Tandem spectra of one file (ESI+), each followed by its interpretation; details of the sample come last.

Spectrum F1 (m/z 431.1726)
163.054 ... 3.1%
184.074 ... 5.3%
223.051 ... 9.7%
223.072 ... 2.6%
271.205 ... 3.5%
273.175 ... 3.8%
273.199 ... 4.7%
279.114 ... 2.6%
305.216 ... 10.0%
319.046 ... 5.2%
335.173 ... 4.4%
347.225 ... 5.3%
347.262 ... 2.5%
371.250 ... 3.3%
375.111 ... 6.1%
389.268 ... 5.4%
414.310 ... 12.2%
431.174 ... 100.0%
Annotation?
Neutral losses: C4H8 to 375.111. Formula: undetermined. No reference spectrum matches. tR 91 s.

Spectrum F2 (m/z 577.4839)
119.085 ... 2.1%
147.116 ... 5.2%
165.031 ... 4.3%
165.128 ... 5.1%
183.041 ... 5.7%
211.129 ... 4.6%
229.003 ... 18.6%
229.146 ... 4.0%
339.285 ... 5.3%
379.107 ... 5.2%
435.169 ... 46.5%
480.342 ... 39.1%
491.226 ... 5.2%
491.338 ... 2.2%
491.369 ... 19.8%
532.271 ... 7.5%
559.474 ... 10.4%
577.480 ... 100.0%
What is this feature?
Neutral losses: H2O to 559.474. By mass alone: 165.128 C11H17O+, 147.116 C11H15+. Formula: undetermined. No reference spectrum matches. tR 114 s.

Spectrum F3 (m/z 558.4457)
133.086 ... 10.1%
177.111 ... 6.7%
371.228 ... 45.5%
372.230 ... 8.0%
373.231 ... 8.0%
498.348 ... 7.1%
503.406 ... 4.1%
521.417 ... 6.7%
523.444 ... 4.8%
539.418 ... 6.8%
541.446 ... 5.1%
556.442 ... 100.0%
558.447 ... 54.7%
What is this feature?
Ion C28H62NO9+, likely [M+NH4]+ of C28H58O9; structure open. The selected precursor is its M+2 isotope peak. Confidence 0.71. tR 96 s.

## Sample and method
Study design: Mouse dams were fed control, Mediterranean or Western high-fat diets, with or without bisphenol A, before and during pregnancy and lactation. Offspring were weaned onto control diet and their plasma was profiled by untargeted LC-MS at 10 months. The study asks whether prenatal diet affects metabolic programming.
Run type: pooled QC
Data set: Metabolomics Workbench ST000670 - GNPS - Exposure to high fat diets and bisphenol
